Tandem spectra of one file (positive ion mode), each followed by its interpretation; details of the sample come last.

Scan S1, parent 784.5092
55.0550 127 C4H7+
57.0706 226 C4H9+
67.0548 261 C5H7+
69.0704 121 C5H9+
71.0861 186 C5H11+
79.0547 102 C6H7+
81.0704 228 C6H9+
83.0858 121 C6H11+
85.1015 96 C6H13+
86.0969 212 C5H12N+
91.0546 147 C7H7+
93.0704 84 C7H9+
95.0859 232 C7H11+
105.0703 85 C8H9+
120.9664 338
124.9999 109
146.9816 125 C2H5NaO4P+
184.0733 434
207.9981 999 C3H8NNaO6P+
313.2730 163
577.5169 103 C35H70NaO4+
599.5018 499 C37H68NaO4+
Which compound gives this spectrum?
Tentative composition C40H76NNaO10P+. Confidence 0.65. It comes off at 5.6 min.

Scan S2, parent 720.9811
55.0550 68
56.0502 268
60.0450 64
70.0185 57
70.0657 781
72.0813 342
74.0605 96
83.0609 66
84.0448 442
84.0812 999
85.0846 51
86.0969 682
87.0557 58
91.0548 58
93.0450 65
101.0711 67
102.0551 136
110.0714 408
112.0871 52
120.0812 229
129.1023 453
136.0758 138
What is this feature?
Low-mass fragments fit 136.0758 C8H10NO+, 129.1023 C6H13N2O+, 120.0812 C8H10N+, 112.0871 C5H10N3+, 110.0714 C5H8N3+, 102.0551 C4H8NO2+, 101.0711 C4H9N2O+, 93.0450 C5H5N2+, 91.0548 C7H7+, 87.0557 C3H7N2O+, 86.0969 C5H12N+, 84.0812 C5H10N+, 84.0448 C4H6NO+, 83.0609 C4H7N2+, 74.0605 C3H8NO+, 72.0813 C4H10N+, 70.0657 C4H8N+, 60.0450 C2H6NO+, 56.0502 C3H6N+, 55.0550 C4H7+. Possible markers: 120.0812 (phenylalanine immonium), 110.0714 (histidine immonium), 86.0969 (leucine or isoleucine immonium). No formula scored well. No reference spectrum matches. It comes off at 6.1 min.

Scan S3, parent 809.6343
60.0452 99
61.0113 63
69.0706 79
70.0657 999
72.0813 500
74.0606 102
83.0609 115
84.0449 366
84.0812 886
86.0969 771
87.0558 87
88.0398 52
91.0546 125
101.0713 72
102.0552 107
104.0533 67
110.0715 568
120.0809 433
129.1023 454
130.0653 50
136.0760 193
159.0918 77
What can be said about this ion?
Low-mass fragments fit 159.0918 C10H11N2+, 136.0760 C8H10NO+, 130.0653 C9H8N+, 129.1023 C6H13N2O+, 120.0809 C8H10N+, 110.0715 C5H8N3+, 102.0552 C4H8NO2+, 101.0713 C4H9N2O+, 91.0546 C7H7+, 88.0398 C3H6NO2+, 87.0558 C3H7N2O+, 86.0969 C5H12N+, 84.0812 C5H10N+, 84.0449 C4H6NO+, 83.0609 C4H7N2+, 74.0606 C3H8NO+, 72.0813 C4H10N+, 70.0657 C4H8N+, 69.0706 C5H9+, 60.0452 C2H6NO+. Possible markers: 136.0760 (tyrosine immonium), 120.0809 (phenylalanine immonium), 110.0715 (histidine immonium). No formula scored well. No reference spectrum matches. It comes off at 5.9 min.

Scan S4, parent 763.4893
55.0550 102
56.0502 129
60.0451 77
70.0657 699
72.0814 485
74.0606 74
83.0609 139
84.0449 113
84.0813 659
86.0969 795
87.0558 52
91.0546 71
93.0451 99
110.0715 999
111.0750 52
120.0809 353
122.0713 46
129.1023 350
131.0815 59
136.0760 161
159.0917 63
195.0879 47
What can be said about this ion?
Low-mass fragments fit 159.0917 C10H11N2+, 136.0760 C8H10NO+, 131.0815 C5H11N2O2+, 129.1023 C6H13N2O+, 120.0809 C8H10N+, 110.0715 C5H8N3+, 93.0451 C5H5N2+, 91.0546 C7H7+, 87.0558 C3H7N2O+, 86.0969 C5H12N+, 84.0813 C5H10N+, 84.0449 C4H6NO+, 83.0609 C4H7N2+, 74.0606 C3H8NO+, 72.0814 C4H10N+, 70.0657 C4H8N+, 60.0451 C2H6NO+, 56.0502 C3H6N+, 55.0550 C4H7+. Possible markers: 136.0760 (tyrosine immonium), 120.0809 (phenylalanine immonium), 110.0715 (histidine immonium). No formula scored well. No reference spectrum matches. It comes off at 5.7 min.

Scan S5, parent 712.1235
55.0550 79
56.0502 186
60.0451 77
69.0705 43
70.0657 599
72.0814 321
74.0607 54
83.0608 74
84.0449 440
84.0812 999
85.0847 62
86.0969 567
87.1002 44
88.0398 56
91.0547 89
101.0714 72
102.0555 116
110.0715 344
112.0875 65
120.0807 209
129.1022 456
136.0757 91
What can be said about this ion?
Low-mass fragments fit 136.0757 C8H10NO+, 129.1022 C6H13N2O+, 120.0807 C8H10N+, 112.0875 C5H10N3+, 110.0715 C5H8N3+, 102.0555 C4H8NO2+, 101.0714 C4H9N2O+, 91.0547 C7H7+, 88.0398 C3H6NO2+, 86.0969 C5H12N+, 84.0812 C5H10N+, 84.0449 C4H6NO+, 83.0608 C4H7N2+, 74.0607 C3H8NO+, 72.0814 C4H10N+, 70.0657 C4H8N+, 60.0451 C2H6NO+, 56.0502 C3H6N+, 55.0550 C4H7+. Possible markers: 120.0807 (phenylalanine immonium), 110.0715 (histidine immonium), 86.0969 (leucine or isoleucine immonium). No formula scored well. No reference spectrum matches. It comes off at 6.1 min.

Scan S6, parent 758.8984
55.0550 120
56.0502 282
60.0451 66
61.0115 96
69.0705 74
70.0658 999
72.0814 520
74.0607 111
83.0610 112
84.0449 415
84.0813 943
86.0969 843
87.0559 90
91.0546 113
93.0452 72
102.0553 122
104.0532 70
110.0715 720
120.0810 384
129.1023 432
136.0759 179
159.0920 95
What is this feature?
Low-mass fragments fit 159.0920 C10H11N2+, 136.0759 C8H10NO+, 129.1023 C6H13N2O+, 120.0810 C8H10N+, 110.0715 C5H8N3+, 102.0553 C4H8NO2+, 93.0452 C5H5N2+, 91.0546 C7H7+, 87.0559 C3H7N2O+, 86.0969 C5H12N+, 84.0813 C5H10N+, 84.0449 C4H6NO+, 83.0610 C4H7N2+, 74.0607 C3H8NO+, 72.0814 C4H10N+, 70.0658 C4H8N+, 69.0705 C5H9+, 60.0451 C2H6NO+, 56.0502 C3H6N+, 55.0550 C4H7+. Possible markers: 136.0759 (tyrosine immonium), 120.0810 (phenylalanine immonium), 110.0715 (histidine immonium). No formula scored well. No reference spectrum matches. It comes off at 5.9 min.

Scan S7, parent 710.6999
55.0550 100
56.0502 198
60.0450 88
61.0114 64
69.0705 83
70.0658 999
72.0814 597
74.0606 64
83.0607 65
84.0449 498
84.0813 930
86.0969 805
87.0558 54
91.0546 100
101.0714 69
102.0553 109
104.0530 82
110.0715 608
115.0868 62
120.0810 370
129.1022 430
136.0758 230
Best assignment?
Ranked ion formulas (unconfirmed): C45H92NO4+ (score 0.67, explains 75%). If C45H92NO4+: main product ions: 91.0546 C7H7+, 69.0705 C5H9+, 55.0550 C4H7+. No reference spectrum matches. It comes off at 5.9 min.

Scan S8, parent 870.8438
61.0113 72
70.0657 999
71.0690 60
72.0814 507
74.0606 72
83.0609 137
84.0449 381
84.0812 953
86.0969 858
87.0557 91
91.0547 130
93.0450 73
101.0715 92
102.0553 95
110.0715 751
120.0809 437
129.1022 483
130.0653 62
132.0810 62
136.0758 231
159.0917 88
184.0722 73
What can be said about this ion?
Low-mass fragments fit 159.0917 C10H11N2+, 136.0758 C8H10NO+, 132.0810 C9H10N+, 130.0653 C9H8N+, 129.1022 C6H13N2O+, 120.0809 C8H10N+, 110.0715 C5H8N3+, 102.0553 C4H8NO2+, 101.0715 C4H9N2O+, 93.0450 C5H5N2+, 91.0547 C7H7+, 87.0557 C3H7N2O+, 86.0969 C5H12N+, 84.0812 C5H10N+, 84.0449 C4H6NO+, 83.0609 C4H7N2+, 74.0606 C3H8NO+, 72.0814 C4H10N+, 70.0657 C4H8N+. Possible markers: 136.0758 (tyrosine immonium), 120.0809 (phenylalanine immonium), 110.0715 (histidine immonium). No formula scored well. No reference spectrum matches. It comes off at 5.8 min.

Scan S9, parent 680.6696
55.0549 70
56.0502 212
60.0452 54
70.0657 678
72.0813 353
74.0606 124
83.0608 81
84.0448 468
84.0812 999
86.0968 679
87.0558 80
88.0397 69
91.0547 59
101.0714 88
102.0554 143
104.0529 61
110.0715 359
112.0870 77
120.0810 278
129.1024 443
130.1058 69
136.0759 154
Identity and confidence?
Ranked ion formulas (unconfirmed): C47H86NO+ (score 0.78, explains 62%). If C47H86NO+: main product ions: 91.0547 C7H7+, 55.0549 C4H7+. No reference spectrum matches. It comes off at 6.1 min.

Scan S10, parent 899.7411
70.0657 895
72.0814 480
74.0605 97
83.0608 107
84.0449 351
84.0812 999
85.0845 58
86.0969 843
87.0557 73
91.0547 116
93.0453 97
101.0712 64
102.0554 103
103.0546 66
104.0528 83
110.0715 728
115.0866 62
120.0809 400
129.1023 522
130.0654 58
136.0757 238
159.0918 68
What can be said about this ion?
Low-mass fragments fit 159.0918 C10H11N2+, 136.0757 C8H10NO+, 130.0654 C9H8N+, 129.1023 C6H13N2O+, 120.0809 C8H10N+, 115.0866 C5H11N2O+, 110.0715 C5H8N3+, 103.0546 C8H7+, 102.0554 C4H8NO2+, 101.0712 C4H9N2O+, 93.0453 C5H5N2+, 91.0547 C7H7+, 87.0557 C3H7N2O+, 86.0969 C5H12N+, 84.0812 C5H10N+, 84.0449 C4H6NO+, 83.0608 C4H7N2+, 74.0605 C3H8NO+, 72.0814 C4H10N+, 70.0657 C4H8N+. Possible markers: 136.0757 (tyrosine immonium), 120.0809 (phenylalanine immonium), 110.0715 (histidine immonium). No formula scored well. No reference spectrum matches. It comes off at 6.0 min.

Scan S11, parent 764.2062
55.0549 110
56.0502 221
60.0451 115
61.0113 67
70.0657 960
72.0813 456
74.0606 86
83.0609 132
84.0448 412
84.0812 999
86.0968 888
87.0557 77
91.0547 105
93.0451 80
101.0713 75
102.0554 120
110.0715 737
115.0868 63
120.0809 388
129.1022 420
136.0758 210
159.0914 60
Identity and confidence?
Low-mass fragments fit 159.0914 C10H11N2+, 136.0758 C8H10NO+, 129.1022 C6H13N2O+, 120.0809 C8H10N+, 115.0868 C5H11N2O+, 110.0715 C5H8N3+, 102.0554 C4H8NO2+, 101.0713 C4H9N2O+, 93.0451 C5H5N2+, 91.0547 C7H7+, 87.0557 C3H7N2O+, 86.0968 C5H12N+, 84.0812 C5H10N+, 84.0448 C4H6NO+, 83.0609 C4H7N2+, 74.0606 C3H8NO+, 72.0813 C4H10N+, 70.0657 C4H8N+, 60.0451 C2H6NO+, 56.0502 C3H6N+, 55.0549 C4H7+. Possible markers: 136.0758 (tyrosine immonium), 120.0809 (phenylalanine immonium), 110.0715 (histidine immonium). No formula scored well. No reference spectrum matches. It comes off at 6.0 min.

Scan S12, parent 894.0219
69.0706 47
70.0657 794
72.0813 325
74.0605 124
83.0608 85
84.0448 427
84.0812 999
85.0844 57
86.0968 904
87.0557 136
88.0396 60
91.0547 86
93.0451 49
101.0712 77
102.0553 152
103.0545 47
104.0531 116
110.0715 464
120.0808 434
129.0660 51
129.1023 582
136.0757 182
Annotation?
Low-mass fragments fit 136.0757 C8H10NO+, 129.1023 C6H13N2O+, 129.0660 C5H9N2O2+, 120.0808 C8H10N+, 110.0715 C5H8N3+, 102.0553 C4H8NO2+, 101.0712 C4H9N2O+, 91.0547 C7H7+, 88.0396 C3H6NO2+, 87.0557 C3H7N2O+, 86.0968 C5H12N+, 84.0812 C5H10N+, 84.0448 C4H6NO+, 83.0608 C4H7N2+, 74.0605 C3H8NO+, 72.0813 C4H10N+, 70.0657 C4H8N+. Possible markers: 136.0757 (tyrosine immonium), 120.0808 (phenylalanine immonium), 110.0715 (histidine immonium). No formula scored well. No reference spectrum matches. It comes off at 6.0 min.

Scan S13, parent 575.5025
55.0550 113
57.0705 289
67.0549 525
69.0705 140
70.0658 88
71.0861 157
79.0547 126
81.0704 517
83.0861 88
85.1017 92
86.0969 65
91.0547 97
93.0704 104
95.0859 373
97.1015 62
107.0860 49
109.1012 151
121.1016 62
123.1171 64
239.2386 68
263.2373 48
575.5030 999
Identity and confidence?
Low-mass fragments fit 123.1171 C9H15+, 121.1016 C9H13+, 109.1012 C8H13+, 107.0860 C8H11+, 97.1015 C7H13+, 95.0859 C7H11+, 93.0704 C7H9+, 91.0547 C7H7+, 86.0969 C5H12N+, 85.1017 C6H13+, 83.0861 C6H11+, 81.0704 C6H9+, 79.0547 C6H7+, 71.0861 C5H11+, 70.0658 C4H8N+, 69.0705 C5H9+, 67.0549 C5H7+, 57.0705 C4H9+. Possible markers: 91.0547 (benzyl or tropylium), 70.0658 (proline immonium). No formula scored well. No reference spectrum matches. It comes off at 5.7 min.

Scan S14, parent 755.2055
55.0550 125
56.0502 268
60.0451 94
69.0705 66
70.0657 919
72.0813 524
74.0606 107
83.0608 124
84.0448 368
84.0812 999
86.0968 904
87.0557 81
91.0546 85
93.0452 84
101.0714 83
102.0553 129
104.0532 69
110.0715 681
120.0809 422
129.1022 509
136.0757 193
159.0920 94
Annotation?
Low-mass fragments fit 159.0920 C10H11N2+, 136.0757 C8H10NO+, 129.1022 C6H13N2O+, 120.0809 C8H10N+, 110.0715 C5H8N3+, 102.0553 C4H8NO2+, 101.0714 C4H9N2O+, 93.0452 C5H5N2+, 91.0546 C7H7+, 87.0557 C3H7N2O+, 86.0968 C5H12N+, 84.0812 C5H10N+, 84.0448 C4H6NO+, 83.0608 C4H7N2+, 74.0606 C3H8NO+, 72.0813 C4H10N+, 70.0657 C4H8N+, 69.0705 C5H9+, 60.0451 C2H6NO+, 56.0502 C3H6N+, 55.0550 C4H7+. Possible markers: 136.0757 (tyrosine immonium), 120.0809 (phenylalanine immonium), 110.0715 (histidine immonium). No formula scored well. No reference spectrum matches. It comes off at 5.9 min.

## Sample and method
MS platform: Q Exactive Plus
Preparation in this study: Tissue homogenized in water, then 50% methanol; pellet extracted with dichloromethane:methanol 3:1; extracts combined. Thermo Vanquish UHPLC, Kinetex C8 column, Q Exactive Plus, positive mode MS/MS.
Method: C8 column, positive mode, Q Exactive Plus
Run type: standard
Project: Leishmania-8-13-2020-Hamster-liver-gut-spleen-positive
